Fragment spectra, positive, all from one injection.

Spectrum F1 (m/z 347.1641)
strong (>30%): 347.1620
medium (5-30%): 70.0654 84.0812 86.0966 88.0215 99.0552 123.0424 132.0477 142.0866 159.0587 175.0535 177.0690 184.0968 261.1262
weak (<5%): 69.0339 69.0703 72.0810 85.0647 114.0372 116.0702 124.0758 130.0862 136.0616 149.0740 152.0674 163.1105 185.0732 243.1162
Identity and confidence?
Fragments with one fitting formula: 142.0866 C7H12NO2+, 136.0616 C5H6N5+, 130.0862 C6H12NO2+, 124.0758 C7H10NO+, 116.0702 C5H10NO2+, 99.0552 C4H7N2O+, 86.0966 C5H12N+, 85.0647 C5H9O+, 84.0812 C5H10N+, 72.0810 C4H10N+, 70.0654 C4H8N+, 69.0703 C5H9+, 69.0339 C4H5O+. Commonly read as 136.0616 (protonated adenine), 86.0966 (leucine or isoleucine immonium), 84.0812 (lysine or pipecolate immonium), though other structures fit. Tentative formulas, best first: C15H27N2O5S+, score 0.13. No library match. Elutes at 2.4 min.

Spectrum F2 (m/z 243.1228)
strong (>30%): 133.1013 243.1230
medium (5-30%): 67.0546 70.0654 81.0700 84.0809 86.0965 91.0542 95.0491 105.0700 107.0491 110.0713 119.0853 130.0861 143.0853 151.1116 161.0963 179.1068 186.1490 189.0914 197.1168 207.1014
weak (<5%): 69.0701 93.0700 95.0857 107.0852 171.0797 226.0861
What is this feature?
Precursor loses CH2O2 to 197.1168, 3 H2O to 189.0914, CH2O2 + H2O to 179.1068, C6H10O5 to 81.0700. Fragments with one fitting formula: 151.1116 C10H15O+, 133.1013 C10H13+, 119.0853 C9H11+, 110.0713 C5H8N3+, 107.0852 C8H11+, 107.0491 C7H7O+, 105.0700 C8H9+, 95.0857 C7H11+, 95.0491 C6H7O+, 93.0700 C7H9+, 91.0542 C7H7+, 86.0965 C5H12N+, 84.0809 C5H10N+, 81.0700 C6H9+, 70.0654 C4H8N+, 69.0701 C5H9+, 67.0546 C5H7+. Commonly read as 110.0713 (histidine immonium), 91.0542 (benzyl or tropylium), 86.0965 (leucine or isoleucine immonium), though other structures fit. Formula: undetermined. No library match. Elutes at 2.4 min.

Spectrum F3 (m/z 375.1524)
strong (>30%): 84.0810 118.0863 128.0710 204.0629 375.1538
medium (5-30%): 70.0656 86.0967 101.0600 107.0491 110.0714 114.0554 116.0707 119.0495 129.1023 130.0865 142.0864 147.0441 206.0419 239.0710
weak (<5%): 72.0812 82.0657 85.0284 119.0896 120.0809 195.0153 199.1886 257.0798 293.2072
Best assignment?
Fragments with one fitting formula: 142.0864 C7H12NO2+, 130.0865 C6H12NO2+, 129.1023 C6H13N2O+, 128.0710 C6H10NO2+, 120.0809 C8H10N+, 118.0863 C5H12NO2+, 116.0707 C5H10NO2+, 114.0554 C5H8NO2+, 110.0714 C5H8N3+, 107.0491 C7H7O+, 101.0600 C5H9O2+, 86.0967 C5H12N+, 85.0284 C4H5O2+, 84.0810 C5H10N+, 82.0657 C5H8N+, 72.0812 C4H10N+, 70.0656 C4H8N+. Commonly read as 86.0967 (leucine or isoleucine immonium), 84.0810 (lysine or pipecolate immonium), 70.0656 (proline immonium), though other structures fit. Tentative formulas, best first: C17H24N2NaO6+, score 0.15. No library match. Elutes at 2.4 min.

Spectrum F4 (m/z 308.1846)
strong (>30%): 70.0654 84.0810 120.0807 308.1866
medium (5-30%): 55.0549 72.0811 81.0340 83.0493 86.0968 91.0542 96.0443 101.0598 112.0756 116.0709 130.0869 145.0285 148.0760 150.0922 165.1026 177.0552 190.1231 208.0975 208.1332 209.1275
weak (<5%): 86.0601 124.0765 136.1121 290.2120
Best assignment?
Best ion formula, uncertain: C17H26NO4+. Elutes at 2.4 min.
Peak assignments: 308.1866 = precursor; 208.1332 = C12H18NO2+; 208.0975 = C11H14NO3+; 190.1231 = C12H16NO+; 177.0552 = C10H9O3+; 150.0922 = C9H12NO+; 148.0760 = C9H10NO+; 145.0285 = C9H5O2+; 136.1121 = C9H14N+; 130.0869 = C6H12NO2+; 124.0765 = C7H10NO+; 120.0807 = C8H10N+; 116.0709 = C5H10NO2+; 112.0756 = C6H10NO+; 101.0598 = C5H9O2+; 96.0443 = C5H6NO+; 91.0542 = C7H7+; 86.0968 = C5H12N+; 86.0601 = C4H8NO+; 84.0810 = C5H10N+; 83.0493 = C5H7O+; 81.0340 = C5H5O+; 72.0811 = C4H10N+; 70.0654 = C4H8N+; 55.0549 = C4H7+

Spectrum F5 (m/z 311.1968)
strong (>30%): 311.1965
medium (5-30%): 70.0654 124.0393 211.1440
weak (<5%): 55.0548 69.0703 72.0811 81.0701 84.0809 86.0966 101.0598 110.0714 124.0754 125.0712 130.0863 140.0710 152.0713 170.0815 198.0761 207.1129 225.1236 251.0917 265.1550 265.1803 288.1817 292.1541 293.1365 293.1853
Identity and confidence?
Best ion formula, uncertain: C16H27N2O4+. This scan alone may not settle the call. Elutes at 2.4 min.
Peak assignments: 311.1965 = precursor; 293.1853 = C16H25N2O3+; 265.1550 = C14H21N2O3+; 225.1236 = C11H17N2O3+; 211.1440 = C11H19N2O2+; 207.1129 = C11H15N2O2+; 198.0761 = C9H12NO4+; 170.0815 = C8H12NO3+; 152.0713 = C8H10NO2+; 140.0710 = C7H10NO2+; 130.0863 = C6H12NO2+; 125.0712 = C6H9N2O+; 124.0754 = C7H10NO+; 124.0393 = C6H6NO2+; 101.0598 = C5H9O2+; 86.0966 = C5H12N+; 84.0809 = C5H10N+; 81.0701 = C6H9+; 72.0811 = C4H10N+; 70.0654 = C4H8N+; 69.0703 = C5H9+; 55.0548 = C4H7+

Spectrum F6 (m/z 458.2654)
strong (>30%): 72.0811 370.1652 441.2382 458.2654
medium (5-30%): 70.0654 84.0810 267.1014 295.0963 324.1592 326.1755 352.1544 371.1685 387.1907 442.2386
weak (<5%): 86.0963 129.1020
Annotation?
Likely formula C25H35N3O5 ([M+H]+, ion C25H36N3O5+). This scan alone may not settle the call. Elutes at 2.5 min.
Peak assignments: 458.2654 = precursor; 441.2382 = C25H33N2O5+; 387.1907 = C21H27N2O5+; 370.1652 = C21H24NO5+; 326.1755 = C20H24NO3+; 324.1592 = C20H22NO3+; 267.1014 = C17H15O3+; 86.0963 = C5H12N+; 84.0810 = C5H10N+; 72.0811 = C4H10N+; 70.0654 = C4H8N+

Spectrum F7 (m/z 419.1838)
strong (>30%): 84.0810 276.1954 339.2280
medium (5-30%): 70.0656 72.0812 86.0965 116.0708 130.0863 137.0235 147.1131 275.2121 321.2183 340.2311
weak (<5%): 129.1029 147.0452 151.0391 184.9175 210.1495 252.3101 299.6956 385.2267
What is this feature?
Precursor loses SO3 to 339.2280. Fragments with one fitting formula: 147.1131 C6H15N2O2+, 130.0863 C6H12NO2+, 116.0708 C5H10NO2+, 86.0965 C5H12N+, 84.0810 C5H10N+, 72.0812 C4H10N+, 70.0656 C4H8N+. Commonly read as 84.0810 (lysine or pipecolate immonium), 70.0656 (proline immonium), though other structures fit. Tentative formulas, best first: C18H31N2O7S+, score 0.40. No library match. Elutes at 2.5 min.

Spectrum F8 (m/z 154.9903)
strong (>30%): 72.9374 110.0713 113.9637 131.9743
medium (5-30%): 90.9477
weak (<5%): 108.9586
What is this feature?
Likely inorganic or metal-containing ion. Elutes at 2.5 min.

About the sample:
Species: Mus musculus
Acquired on: Q Exactive
Material: stool
Time: pre sleep deprivation
Method: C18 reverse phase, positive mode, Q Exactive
Extract: methanol-water (1:1)
Treatment: MV
Strain: C57BL/6N
Latitude and longitude as deposited: 42.06 N, 87.67 W
Sleep: sleep deprivation
Project: ONR Primary - Stool
Accession: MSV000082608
